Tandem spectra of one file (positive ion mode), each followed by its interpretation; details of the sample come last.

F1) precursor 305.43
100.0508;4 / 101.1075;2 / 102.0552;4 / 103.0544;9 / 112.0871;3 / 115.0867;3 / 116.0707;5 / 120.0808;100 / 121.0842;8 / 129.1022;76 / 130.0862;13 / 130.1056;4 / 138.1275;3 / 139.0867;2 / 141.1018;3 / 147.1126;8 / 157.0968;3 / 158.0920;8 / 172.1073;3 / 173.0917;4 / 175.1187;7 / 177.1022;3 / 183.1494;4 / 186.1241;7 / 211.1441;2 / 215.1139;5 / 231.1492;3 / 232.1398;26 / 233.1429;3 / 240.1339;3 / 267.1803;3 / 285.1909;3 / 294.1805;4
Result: Fragments with one fitting formula: 103.0544 C8H7+. Formula: undetermined. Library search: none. Retention 2.0 min.

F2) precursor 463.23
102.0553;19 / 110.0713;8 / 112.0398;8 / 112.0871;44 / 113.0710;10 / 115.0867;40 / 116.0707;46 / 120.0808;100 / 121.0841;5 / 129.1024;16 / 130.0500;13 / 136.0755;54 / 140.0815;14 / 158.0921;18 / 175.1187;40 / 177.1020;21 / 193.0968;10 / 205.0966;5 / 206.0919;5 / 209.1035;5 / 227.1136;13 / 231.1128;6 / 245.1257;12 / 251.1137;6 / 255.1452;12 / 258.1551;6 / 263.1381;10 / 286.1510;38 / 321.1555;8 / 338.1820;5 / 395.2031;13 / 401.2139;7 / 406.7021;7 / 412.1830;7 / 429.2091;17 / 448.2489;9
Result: Fragments with one fitting formula: 158.0921 C6H12N3O2+, 140.0815 C6H10N3O+, 136.0755 C8H10NO+, 130.0500 C5H8NO3+, 129.1024 C6H13N2O+, 120.0808 C8H10N+, 116.0707 C5H10NO2+, 115.0867 C5H11N2O+, 113.0710 C5H9N2O+, 112.0398 C5H6NO2+, 110.0713 C5H8N3+, 102.0553 C4H8NO2+. Often a marker: 136.0755 (tyrosine immonium), 120.0808 (phenylalanine immonium); isomers are possible. Formula: undetermined. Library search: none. Retention 2.1 min.

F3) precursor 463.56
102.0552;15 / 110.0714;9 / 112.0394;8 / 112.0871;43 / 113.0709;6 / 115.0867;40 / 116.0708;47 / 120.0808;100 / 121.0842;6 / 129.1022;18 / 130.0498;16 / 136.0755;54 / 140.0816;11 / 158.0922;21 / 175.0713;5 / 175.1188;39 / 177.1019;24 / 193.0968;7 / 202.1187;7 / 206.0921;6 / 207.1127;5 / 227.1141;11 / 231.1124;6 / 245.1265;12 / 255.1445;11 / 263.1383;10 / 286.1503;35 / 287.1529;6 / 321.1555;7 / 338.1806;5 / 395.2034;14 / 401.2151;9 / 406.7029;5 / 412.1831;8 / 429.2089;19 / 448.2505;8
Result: Fragments with one fitting formula: 158.0922 C6H12N3O2+, 140.0816 C6H10N3O+, 136.0755 C8H10NO+, 130.0498 C5H8NO3+, 129.1022 C6H13N2O+, 120.0808 C8H10N+, 116.0708 C5H10NO2+, 115.0867 C5H11N2O+, 113.0709 C5H9N2O+, 112.0394 C5H6NO2+, 102.0552 C4H8NO2+. Often a marker: 136.0755 (tyrosine immonium), 120.0808 (phenylalanine immonium); isomers are possible. Formula: undetermined. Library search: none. Retention 2.1 min.

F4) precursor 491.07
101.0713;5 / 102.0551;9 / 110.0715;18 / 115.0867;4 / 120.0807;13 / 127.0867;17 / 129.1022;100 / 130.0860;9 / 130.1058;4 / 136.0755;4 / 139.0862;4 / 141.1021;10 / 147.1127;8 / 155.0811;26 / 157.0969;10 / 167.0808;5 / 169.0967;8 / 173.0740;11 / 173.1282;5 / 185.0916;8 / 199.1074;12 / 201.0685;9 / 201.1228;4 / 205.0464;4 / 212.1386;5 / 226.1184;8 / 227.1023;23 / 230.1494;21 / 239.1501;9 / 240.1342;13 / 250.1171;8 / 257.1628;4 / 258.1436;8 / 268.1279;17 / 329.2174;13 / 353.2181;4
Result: Fragments with one fitting formula: 157.0969 C7H13N2O2+, 147.1127 C6H15N2O2+, 141.1021 C7H13N2O+, 130.0860 C6H12NO2+, 129.1022 C6H13N2O+, 127.0867 C6H11N2O+, 120.0807 C8H10N+, 102.0551 C4H8NO2+, 101.0713 C4H9N2O+. Formula: undetermined. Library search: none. Retention 2.1 min.

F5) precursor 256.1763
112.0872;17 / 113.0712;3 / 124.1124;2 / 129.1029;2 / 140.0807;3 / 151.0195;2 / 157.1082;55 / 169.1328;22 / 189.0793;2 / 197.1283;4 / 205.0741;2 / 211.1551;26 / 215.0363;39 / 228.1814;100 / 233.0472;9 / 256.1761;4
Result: Fragments with one fitting formula: 157.1082 C6H13N4O+. Formula: undetermined. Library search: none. Retention 2.1 min.

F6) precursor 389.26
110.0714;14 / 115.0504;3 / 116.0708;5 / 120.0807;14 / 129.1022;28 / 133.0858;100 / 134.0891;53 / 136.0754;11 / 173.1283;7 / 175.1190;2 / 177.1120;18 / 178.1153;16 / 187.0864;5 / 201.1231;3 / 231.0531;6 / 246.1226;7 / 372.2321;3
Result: Fragments with one fitting formula: 173.1283 C8H17N2O2+, 136.0754 C8H10NO+, 133.0858 C6H13O3+, 129.1022 C6H13N2O+, 120.0807 C8H10N+, 116.0708 C5H10NO2+. Often a marker: 133.0858 (polyethylene glycol unit); isomers are possible. Formula: undetermined. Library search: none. Retention 2.1 min.

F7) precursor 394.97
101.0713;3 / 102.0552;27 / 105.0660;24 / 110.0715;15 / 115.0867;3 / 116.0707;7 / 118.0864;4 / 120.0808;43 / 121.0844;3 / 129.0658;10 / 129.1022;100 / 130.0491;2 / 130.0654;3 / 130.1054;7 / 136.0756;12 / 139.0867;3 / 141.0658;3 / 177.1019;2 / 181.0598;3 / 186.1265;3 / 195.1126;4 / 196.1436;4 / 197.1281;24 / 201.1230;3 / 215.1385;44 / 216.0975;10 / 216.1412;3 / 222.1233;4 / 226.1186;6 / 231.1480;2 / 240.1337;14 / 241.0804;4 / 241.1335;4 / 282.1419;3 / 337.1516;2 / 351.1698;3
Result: Fragments with one fitting formula: 136.0756 C8H10NO+, 129.1022 C6H13N2O+, 129.0658 C5H9N2O2+, 120.0808 C8H10N+, 116.0707 C5H10NO2+, 105.0660 C3H9N2O2+, 102.0552 C4H8NO2+. Often a marker: 120.0808 (phenylalanine immonium); isomers are possible. Formula: undetermined. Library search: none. Retention 2.1 min.

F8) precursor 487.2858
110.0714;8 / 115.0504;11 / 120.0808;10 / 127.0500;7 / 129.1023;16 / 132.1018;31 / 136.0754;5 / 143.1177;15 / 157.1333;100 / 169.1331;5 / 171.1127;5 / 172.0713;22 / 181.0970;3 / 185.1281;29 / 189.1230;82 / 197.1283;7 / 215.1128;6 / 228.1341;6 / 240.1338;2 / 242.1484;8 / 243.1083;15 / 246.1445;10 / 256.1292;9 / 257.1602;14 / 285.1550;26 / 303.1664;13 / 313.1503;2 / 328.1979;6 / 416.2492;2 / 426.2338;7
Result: Fragments with one fitting formula: 172.0713 C6H10N3O3+, 157.1333 C8H17N2O+, 143.1177 C7H15N2O+, 132.1018 C6H14NO2+, 129.1023 C6H13N2O+, 127.0500 C5H7N2O2+, 120.0808 C8H10N+, 115.0504 C4H7N2O2+. Formula: undetermined. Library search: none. Retention 2.1 min.

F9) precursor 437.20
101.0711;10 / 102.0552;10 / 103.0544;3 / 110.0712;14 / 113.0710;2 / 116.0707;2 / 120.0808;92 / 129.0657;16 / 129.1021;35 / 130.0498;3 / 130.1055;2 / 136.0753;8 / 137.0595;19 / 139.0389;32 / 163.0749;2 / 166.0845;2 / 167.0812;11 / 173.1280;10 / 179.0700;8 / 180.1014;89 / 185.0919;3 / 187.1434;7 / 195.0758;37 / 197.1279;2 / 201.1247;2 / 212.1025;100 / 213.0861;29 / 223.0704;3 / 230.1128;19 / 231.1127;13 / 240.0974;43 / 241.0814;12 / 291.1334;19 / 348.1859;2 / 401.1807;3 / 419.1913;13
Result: Fragments with one fitting formula: 139.0389 C7H7O3+, 129.1021 C6H13N2O+, 129.0657 C5H9N2O2+, 120.0808 C8H10N+, 110.0712 C5H8N3+, 102.0552 C4H8NO2+, 101.0711 C4H9N2O+. Often a marker: 120.0808 (phenylalanine immonium); isomers are possible. Formula: undetermined. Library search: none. Retention 2.1 min.

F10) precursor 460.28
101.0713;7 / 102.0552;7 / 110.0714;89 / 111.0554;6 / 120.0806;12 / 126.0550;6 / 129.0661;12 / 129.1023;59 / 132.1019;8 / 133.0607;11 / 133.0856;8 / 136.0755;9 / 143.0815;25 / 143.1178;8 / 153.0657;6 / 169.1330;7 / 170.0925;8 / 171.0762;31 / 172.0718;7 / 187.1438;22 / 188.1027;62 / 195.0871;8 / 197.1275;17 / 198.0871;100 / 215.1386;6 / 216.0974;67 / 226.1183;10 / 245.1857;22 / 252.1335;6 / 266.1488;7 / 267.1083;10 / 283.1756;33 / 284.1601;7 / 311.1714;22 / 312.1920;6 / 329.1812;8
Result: Fragments with one fitting formula: 171.0762 C7H11N2O3+, 153.0657 C7H9N2O2+, 143.1178 C7H15N2O+, 143.0815 C6H11N2O2+, 136.0755 C8H10NO+, 132.1019 C6H14NO2+, 129.1023 C6H13N2O+, 129.0661 C5H9N2O2+, 126.0550 C6H8NO2+, 120.0806 C8H10N+, 111.0554 C5H7N2O+, 102.0552 C4H8NO2+, 101.0713 C4H9N2O+. Formula: undetermined. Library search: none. Retention 2.2 min.

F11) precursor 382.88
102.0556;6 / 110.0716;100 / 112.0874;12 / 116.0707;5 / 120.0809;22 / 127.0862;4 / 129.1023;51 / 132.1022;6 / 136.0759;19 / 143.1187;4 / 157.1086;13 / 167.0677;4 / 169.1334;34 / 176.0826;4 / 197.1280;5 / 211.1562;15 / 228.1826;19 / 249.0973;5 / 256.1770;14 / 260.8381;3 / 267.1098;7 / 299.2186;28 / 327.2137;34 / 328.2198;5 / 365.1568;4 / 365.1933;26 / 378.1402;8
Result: Fragments with one fitting formula: 169.1334 C9H17N2O+, 136.0759 C8H10NO+, 132.1022 C6H14NO2+, 129.1023 C6H13N2O+, 120.0809 C8H10N+, 102.0556 C4H8NO2+. Often a marker: 136.0759 (tyrosine immonium), 120.0809 (phenylalanine immonium); isomers are possible. Formula: undetermined. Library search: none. Retention 2.2 min.

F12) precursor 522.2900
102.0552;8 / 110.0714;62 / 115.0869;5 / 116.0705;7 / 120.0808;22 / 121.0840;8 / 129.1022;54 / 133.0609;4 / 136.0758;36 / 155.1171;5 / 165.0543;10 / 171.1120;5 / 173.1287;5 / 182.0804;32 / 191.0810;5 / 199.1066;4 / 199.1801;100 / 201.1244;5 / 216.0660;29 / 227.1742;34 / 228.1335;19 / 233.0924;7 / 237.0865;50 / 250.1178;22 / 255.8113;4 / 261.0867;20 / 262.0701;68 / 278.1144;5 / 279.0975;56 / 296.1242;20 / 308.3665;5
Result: Fragments with one fitting formula: 136.0758 C8H10NO+, 129.1022 C6H13N2O+, 120.0808 C8H10N+, 116.0705 C5H10NO2+, 115.0869 C5H11N2O+, 102.0552 C4H8NO2+. Often a marker: 136.0758 (tyrosine immonium), 120.0808 (phenylalanine immonium); isomers are possible. Formula: undetermined. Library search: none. Retention 2.2 min.

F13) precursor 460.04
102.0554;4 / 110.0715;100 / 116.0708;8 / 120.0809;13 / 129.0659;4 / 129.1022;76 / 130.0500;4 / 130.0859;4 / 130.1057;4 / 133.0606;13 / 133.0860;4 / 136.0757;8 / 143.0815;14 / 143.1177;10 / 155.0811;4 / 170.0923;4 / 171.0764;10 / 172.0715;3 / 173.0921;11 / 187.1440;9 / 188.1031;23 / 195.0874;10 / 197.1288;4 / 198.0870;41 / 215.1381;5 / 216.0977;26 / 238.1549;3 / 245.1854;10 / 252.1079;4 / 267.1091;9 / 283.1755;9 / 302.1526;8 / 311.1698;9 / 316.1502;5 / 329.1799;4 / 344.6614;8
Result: Fragments with one fitting formula: 173.0921 C7H13N2O3+, 171.0764 C7H11N2O3+, 143.1177 C7H15N2O+, 143.0815 C6H11N2O2+, 136.0757 C8H10NO+, 129.1022 C6H13N2O+, 120.0809 C8H10N+, 116.0708 C5H10NO2+. Formula: undetermined. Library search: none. Retention 2.2 min.

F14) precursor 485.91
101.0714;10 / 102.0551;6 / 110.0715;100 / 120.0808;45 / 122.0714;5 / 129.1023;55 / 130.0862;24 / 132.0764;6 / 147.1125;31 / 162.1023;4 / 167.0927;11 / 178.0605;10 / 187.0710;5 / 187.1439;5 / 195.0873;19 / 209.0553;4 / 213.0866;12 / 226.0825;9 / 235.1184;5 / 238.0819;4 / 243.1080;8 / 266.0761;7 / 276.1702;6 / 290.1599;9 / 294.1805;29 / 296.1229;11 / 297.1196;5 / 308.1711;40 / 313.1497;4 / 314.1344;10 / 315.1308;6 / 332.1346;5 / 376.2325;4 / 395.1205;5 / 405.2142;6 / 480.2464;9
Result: Fragments with one fitting formula: 167.0927 C7H11N4O+, 147.1125 C6H15N2O2+, 130.0862 C6H12NO2+, 129.1023 C6H13N2O+, 120.0808 C8H10N+, 102.0551 C4H8NO2+, 101.0714 C4H9N2O+. Often a marker: 120.0808 (phenylalanine immonium); isomers are possible. Formula: undetermined. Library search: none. Retention 2.2 min.

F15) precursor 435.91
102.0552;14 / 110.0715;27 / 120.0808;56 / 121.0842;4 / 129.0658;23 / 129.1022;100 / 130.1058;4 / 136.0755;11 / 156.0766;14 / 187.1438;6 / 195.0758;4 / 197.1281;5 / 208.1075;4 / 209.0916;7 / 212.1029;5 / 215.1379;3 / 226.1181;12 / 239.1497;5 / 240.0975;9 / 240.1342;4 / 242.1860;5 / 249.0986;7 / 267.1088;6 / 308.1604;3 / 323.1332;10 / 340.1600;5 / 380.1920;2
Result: Fragments with one fitting formula: 156.0766 C6H10N3O2+, 136.0755 C8H10NO+, 129.1022 C6H13N2O+, 129.0658 C5H9N2O2+, 120.0808 C8H10N+, 102.0552 C4H8NO2+. Often a marker: 120.0808 (phenylalanine immonium); isomers are possible. Formula: undetermined. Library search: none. Retention 2.2 min.

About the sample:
Organisms in the study include: Homo sapiens, Felis catus
MS platform: qExactive
Study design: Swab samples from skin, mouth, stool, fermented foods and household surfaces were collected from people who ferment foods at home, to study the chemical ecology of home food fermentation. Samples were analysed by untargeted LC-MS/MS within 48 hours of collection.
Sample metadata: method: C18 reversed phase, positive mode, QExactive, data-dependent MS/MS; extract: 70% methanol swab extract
Data set: Fermentation Festival Samples GNPS
Accession: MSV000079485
